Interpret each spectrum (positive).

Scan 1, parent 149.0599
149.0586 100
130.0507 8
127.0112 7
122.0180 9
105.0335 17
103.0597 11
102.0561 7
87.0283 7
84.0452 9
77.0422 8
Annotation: Likely formula C9H8O2 ([M+H]+, ion C9H9O2+). Retention time: 0.6 min.

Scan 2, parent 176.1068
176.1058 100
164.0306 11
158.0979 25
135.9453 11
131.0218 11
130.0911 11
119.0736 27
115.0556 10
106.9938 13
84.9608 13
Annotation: Ion formula probably C11H14NO+. Retention time: 0.7 min.

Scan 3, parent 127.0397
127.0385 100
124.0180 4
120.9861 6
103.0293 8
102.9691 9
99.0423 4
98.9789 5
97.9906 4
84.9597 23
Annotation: Ion formula probably C6H7O3+. This scan alone may not settle the call. Retention time: 0.7 min.

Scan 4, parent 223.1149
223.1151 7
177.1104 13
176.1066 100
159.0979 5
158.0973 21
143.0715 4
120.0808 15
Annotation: Not annotated. Retention time: 0.7 min.

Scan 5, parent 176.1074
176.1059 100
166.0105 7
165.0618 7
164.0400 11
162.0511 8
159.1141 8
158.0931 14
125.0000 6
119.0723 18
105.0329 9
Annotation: Ion formula probably C11H14NO+. Retention time: 0.7 min.

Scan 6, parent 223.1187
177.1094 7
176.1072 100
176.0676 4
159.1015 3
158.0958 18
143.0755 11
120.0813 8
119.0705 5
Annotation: By mass alone: 120.0813 C8H10N+. Formula candidates: C10H15N4O2+ (47% of fragment height). Retention time: 0.7 min.

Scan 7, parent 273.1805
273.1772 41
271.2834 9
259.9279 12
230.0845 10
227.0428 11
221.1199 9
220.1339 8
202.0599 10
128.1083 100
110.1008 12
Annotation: Likely formula C13H24N2O4 ([M+H]+, ion C13H25N2O4+). This scan alone may not settle the call. Retention time: 0.8 min.
Fragment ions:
  m/z 128.1083 C7H14NO+
  m/z 220.1339 C13H18NO2+ loss of 2 H2O + NH3

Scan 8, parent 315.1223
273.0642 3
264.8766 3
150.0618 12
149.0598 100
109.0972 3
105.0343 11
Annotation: [M+H]+ of C18H18O5, probably Diethylene glycol dibenzoate, O=C(OCCOCCOC(=O)c1ccccc1)c1ccccc1. This scan alone may not settle the call. Retention time: 0.8 min.
Fragment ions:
  m/z 105.0343 C7H5O+ benzoyl
  m/z 149.0598 C9H9O2+
Structure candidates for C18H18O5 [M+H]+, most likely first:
  0.87 Diethylene glycol dibenzoate, O=C(OCCOCCOC(=O)c1ccccc1)c1ccccc1
  0.13 none of these

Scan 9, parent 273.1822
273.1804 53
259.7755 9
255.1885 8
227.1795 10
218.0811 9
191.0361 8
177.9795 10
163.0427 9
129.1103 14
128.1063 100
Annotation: Likely formula C13H24N2O4 ([M+H]+, ion C13H25N2O4+). Class: Carboxylic acids and derivatives. Retention time: 0.8 min.
Fragment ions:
  m/z 128.1063 C7H14NO+
  m/z 273.1804 precursor

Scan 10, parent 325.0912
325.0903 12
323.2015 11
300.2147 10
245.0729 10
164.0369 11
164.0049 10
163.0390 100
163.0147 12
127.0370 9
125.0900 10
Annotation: Ion formula probably C15H17O8+. Retention time: 1.0 min.
Fragment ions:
  m/z 163.0390 C9H7O3+
  m/z 325.0903 precursor

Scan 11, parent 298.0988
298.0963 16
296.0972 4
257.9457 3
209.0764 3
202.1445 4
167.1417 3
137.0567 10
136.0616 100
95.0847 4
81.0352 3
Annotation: [M+H]+ of C11H15N5O3S; best candidate, uncertain: 5'-methylthioadenosine, CSCC1OC(n2cnc3c(N)ncnc32)C(O)C1O. Retention time: 1.0 min.
Fragment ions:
  m/z 136.0616 C5H6N5+
  m/z 298.0963 precursor
Structure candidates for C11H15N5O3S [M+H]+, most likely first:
  0.56 5'-methylthioadenosine, CSCC1OC(n2cnc3c(N)ncnc32)C(O)C1O
  0.13 CSC1C(O)C(CO)OC1n1cnc2c(N)ncnc21
  0.03 CC(O)C1OC(n2cnc3c(N)ncnc32)C(S)C1O
  0.28 none of these

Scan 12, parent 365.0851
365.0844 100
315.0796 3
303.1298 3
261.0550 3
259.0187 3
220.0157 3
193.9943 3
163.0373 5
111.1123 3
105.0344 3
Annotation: Ion formula C15H18NaO9+; adduct and structure open. This ion alone may not settle the call. Retention time: 1.4 min.

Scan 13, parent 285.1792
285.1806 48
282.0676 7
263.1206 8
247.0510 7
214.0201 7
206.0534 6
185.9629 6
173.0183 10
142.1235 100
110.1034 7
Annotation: Ion formula probably C14H25N2O4+. This scan alone may not settle the call. Retention time: 1.5 min.
Fragment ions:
  m/z 142.1235 C8H16NO+
  m/z 285.1806 precursor

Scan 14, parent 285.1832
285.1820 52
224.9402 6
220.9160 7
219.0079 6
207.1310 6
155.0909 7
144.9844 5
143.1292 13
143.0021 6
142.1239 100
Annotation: Likely formula C14H24N2O4 ([M+H]+, ion C14H25N2O4+). This scan alone may not settle the call. Retention time: 1.6 min.
Fragment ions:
  m/z 142.1239 C8H16NO+
  m/z 285.1820 precursor

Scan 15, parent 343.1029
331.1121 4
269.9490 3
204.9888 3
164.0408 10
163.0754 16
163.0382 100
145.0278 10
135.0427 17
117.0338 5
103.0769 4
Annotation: Ion formula probably C15H19O9+. This ion alone may not settle the call. Retention time: 1.6 min.
Fragment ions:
  m/z 117.0338 C8H5O+
  m/z 145.0278 C9H5O2+
  m/z 163.0382 C9H7O3+
  m/z 163.0754 C10H11O2+

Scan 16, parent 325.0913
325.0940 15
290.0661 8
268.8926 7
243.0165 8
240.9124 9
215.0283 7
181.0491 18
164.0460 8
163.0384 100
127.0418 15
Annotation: Ion formula probably C15H17O8+. Retention time: 1.7 min.
Fragment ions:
  m/z 163.0384 C9H7O3+
  m/z 181.0491 C9H9O4+
  m/z 325.0940 precursor

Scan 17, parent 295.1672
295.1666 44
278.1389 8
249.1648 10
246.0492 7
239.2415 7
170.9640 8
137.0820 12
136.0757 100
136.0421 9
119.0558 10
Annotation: [M+H]+ of C15H22N2O4; a weak lead is H-Tyr-Leu-OH, CC(C)CC(NC(=O)C(N)Cc1ccc(O)cc1)C(=O)O or something close to it. Class: Carboxylic acids and derivatives. Retention time: 1.8 min.
Fragment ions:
  m/z 136.0757 C8H10NO+
  m/z 137.0820 C5H13O4+
  m/z 278.1389 C15H20NO4+ loss of NH3
  m/z 295.1666 precursor
Structure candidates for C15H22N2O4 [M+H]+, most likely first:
  0.15 H-Tyr-Leu-OH, CC(C)CC(NC(=O)C(N)Cc1ccc(O)cc1)C(=O)O
  0.85 none of these

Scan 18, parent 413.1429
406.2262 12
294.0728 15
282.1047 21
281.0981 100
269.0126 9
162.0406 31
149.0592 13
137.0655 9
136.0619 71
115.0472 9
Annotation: [M+H]+ of C15H20N6O8, probably N6-Threonylcarbamoyladenosine, CC(O)C(NC(=O)Nc1ncnc2c1ncn2C1OC(CO)C(O)C1O)C(=O)O. Class: Purine nucleosides. Retention time: 1.8 min.
Fragment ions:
  m/z 149.0592 C9H9O2+
  m/z 282.1047 C7H16N5O7+
  m/z 294.0728 C12H12N3O6+
Structure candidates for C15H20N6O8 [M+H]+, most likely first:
  0.81 N6-Threonylcarbamoyladenosine, CC(O)C(NC(=O)Nc1ncnc2c1ncn2C1OC(CO)C(O)C1O)C(=O)O
  0.19 none of these

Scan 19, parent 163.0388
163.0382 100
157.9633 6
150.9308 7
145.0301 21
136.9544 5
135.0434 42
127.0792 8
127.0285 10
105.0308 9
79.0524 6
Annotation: Likely formula C9H6O3 ([M+H]+, ion C9H7O3+). Retention time: 1.9 min.

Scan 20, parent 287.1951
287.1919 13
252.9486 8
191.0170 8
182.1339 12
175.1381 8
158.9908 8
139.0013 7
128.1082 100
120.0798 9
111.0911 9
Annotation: Likely formula C14H26N2O4 ([M+H]+, ion C14H27N2O4+). Class: Carboxylic acids and derivatives. This scan alone may not settle the call. Retention time: 2.0 min.
Fragment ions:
  m/z 111.0911 C6H11N2+
  m/z 120.0798 C8H10N+
  m/z 128.1082 C7H14NO+

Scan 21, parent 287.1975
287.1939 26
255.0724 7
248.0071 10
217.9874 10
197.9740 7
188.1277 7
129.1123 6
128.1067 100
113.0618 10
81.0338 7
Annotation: Likely formula C14H26N2O4 ([M+H]+, ion C14H27N2O4+). Class: Carboxylic acids and derivatives. This scan alone may not settle the call. Retention time: 2.0 min.
Fragment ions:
  m/z 81.0338 C5H5O+
  m/z 128.1067 C7H14NO+
  m/z 188.1277 C9H18NO3+ loss of C5H9NO
  m/z 287.1939 precursor

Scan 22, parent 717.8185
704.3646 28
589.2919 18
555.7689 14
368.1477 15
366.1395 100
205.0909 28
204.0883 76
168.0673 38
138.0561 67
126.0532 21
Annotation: Precursor loses C6H10O5 to 555.7689. By mass alone: 138.0561 C7H8NO2+. Retention time: 2.0 min.

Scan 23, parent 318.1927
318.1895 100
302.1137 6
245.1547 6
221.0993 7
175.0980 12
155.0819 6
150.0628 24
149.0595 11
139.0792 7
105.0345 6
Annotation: Ion formula C15H28NO6+; adduct and structure open. This scan alone may not settle the call. Retention time: 2.1 min.

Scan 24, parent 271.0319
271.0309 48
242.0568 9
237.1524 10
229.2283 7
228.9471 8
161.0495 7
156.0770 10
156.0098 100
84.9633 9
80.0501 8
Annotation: [M+H]+ of C9H10N4O2S2; best candidate, uncertain: sulfamethizole, Cc1nnc(NS(=O)(=O)c2ccc(N)cc2)s1. Retention time: 2.1 min.
Fragment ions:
  m/z 80.0501 C5H6N+
  m/z 271.0309 precursor
Structure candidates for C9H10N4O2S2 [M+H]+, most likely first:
  0.56 sulfamethizole, Cc1nnc(NS(=O)(=O)c2ccc(N)cc2)s1
  0.44 none of these

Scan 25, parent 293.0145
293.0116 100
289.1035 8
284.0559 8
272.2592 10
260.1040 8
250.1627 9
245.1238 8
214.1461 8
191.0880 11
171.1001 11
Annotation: Ion formula probably C9H10N4NaO2S2+. This scan alone may not settle the call. Retention time: 2.2 min.

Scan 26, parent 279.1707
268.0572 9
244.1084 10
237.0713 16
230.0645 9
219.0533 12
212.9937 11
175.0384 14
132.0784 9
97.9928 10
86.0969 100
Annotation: Likely formula C15H22N2O3 ([M+H]+, ion C15H23N2O3+). Retention time: 2.4 min.
Fragment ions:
  m/z 86.0969 C5H12N+
Structure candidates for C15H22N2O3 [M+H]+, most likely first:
  0.34 tolycaine, CCN(CC)CC(=O)Nc1c(C)cccc1C(=O)OC
  0.05 H-Leu-Phe-OH, CC(C)CC(N)C(=O)NC(Cc1ccccc1)C(=O)O
  0.61 none of these

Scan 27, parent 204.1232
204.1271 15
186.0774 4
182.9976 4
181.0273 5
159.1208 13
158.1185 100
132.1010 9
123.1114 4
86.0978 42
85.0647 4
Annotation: Ion formula C9H18NO4+; adduct and structure open. Class: Carboxylic acids and derivatives. This scan alone may not settle the call. Retention time: 2.4 min.
Fragment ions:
  m/z 85.0647 C5H9O+
  m/z 86.0978 C5H12N+
  m/z 132.1010 C6H14NO2+ loss of C3H4O2
  m/z 158.1185 C8H16NO2+ loss of CH2O2

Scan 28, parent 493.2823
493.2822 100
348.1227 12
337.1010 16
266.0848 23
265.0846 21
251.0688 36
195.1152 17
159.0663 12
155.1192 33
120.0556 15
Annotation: Ion formula C28H37N4O4+; adduct and structure open. This scan alone may not settle the call. Retention time: 2.4 min.

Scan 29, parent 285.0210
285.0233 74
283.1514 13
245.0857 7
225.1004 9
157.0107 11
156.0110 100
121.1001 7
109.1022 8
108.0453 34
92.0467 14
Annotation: [M+H]+ of C10H9ClN4O2S; best candidate, uncertain: Sulfachloropyridazine, Nc1ccc(S(=O)(=O)Nc2ccc(Cl)nn2)cc1. Retention time: 2.5 min.
Fragment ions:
  m/z 108.0453 C6H6NO+
  m/z 156.0110 C6H6NO2S+
  m/z 285.0233 precursor
Structure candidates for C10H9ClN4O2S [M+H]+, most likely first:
  0.56 Sulfachloropyridazine, Nc1ccc(S(=O)(=O)Nc2ccc(Cl)nn2)cc1
  0.25 Sulfaclozine, Nc1ccc(S(=O)(=O)Nc2cncc(Cl)n2)cc1
  0.19 none of these

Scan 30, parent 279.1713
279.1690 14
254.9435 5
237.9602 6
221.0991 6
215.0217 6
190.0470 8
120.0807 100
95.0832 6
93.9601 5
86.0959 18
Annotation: Likely formula C15H22N2O3 ([M+H]+, ion C15H23N2O3+). Class: Carboxylic acids and derivatives. This scan alone may not settle the call. Retention time: 2.5 min.
Fragment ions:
  m/z 86.0959 C5H12N+
  m/z 120.0807 C8H10N+
  m/z 279.1690 precursor

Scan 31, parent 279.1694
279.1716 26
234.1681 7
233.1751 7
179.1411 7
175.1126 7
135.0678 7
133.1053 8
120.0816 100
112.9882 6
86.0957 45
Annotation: [M+H]+ of C15H22N2O3; a weak lead is H-Phe-Leu-OH, CC(C)CC(NC(=O)C(N)Cc1ccccc1)C(=O)O or something close to it. Class: Carboxylic acids and derivatives. Retention time: 2.5 min.
Fragment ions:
  m/z 86.0957 C5H12N+
  m/z 120.0816 C8H10N+
  m/z 175.1126 C12H15O+
  m/z 279.1716 precursor

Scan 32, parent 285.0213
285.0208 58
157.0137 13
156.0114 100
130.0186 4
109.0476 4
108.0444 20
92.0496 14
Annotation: [M+H]+ of C10H9ClN4O2S, probably Sulfachloropyridazine, Nc1ccc(S(=O)(=O)Nc2ccc(Cl)nn2)cc1. Class: Benzene and substituted derivatives. Retention time: 2.5 min.
Fragment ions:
  m/z 92.0496 C6H6N+
  m/z 108.0444 C6H6NO+
  m/z 156.0114 C6H6NO2S+
  m/z 285.0208 precursor
Structure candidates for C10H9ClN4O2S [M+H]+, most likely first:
  0.89 Sulfachloropyridazine, Nc1ccc(S(=O)(=O)Nc2ccc(Cl)nn2)cc1
  0.04 Sulfaclozine, Nc1ccc(S(=O)(=O)Nc2cncc(Cl)n2)cc1
  0.07 none of these

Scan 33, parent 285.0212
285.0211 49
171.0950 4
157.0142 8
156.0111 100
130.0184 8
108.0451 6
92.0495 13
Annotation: [M+H]+ of C10H9ClN4O2S, probably Sulfachloropyridazine, Nc1ccc(S(=O)(=O)Nc2ccc(Cl)nn2)cc1. Class: Benzene and substituted derivatives. Retention time: 2.5 min.
Fragment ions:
  m/z 92.0495 C6H6N+
  m/z 108.0451 C6H6NO+
  m/z 156.0111 C6H6NO2S+
  m/z 285.0211 precursor
Structure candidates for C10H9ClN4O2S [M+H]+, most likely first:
  0.87 Sulfachloropyridazine, Nc1ccc(S(=O)(=O)Nc2ccc(Cl)nn2)cc1
  0.04 Sulfaclozine, Nc1ccc(S(=O)(=O)Nc2cncc(Cl)n2)cc1
  0.09 none of these

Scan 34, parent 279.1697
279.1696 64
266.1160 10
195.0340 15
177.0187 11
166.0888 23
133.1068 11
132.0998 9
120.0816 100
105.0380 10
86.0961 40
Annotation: Likely formula C15H22N2O3 ([M+H]+, ion C15H23N2O3+). Class: Carboxylic acids and derivatives. Retention time: 2.5 min.
Fragment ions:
  m/z 86.0961 C5H12N+
  m/z 120.0816 C8H10N+
  m/z 279.1696 precursor
Structure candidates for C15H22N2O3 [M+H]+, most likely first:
  0.20 H-Leu-Phe-OH, CC(C)CC(N)C(=O)NC(Cc1ccccc1)C(=O)O
  0.80 none of these

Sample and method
Sample origin: Homo sapiens
MS platform: impact
Run details: material: feces; clinical group: healthy; time: day 6; method: C18 reverse phase, ESI positive, Maxis Impact HD; extract: ethanol-water (9:1)
Dataset: Malawi Legume Study
MassIVE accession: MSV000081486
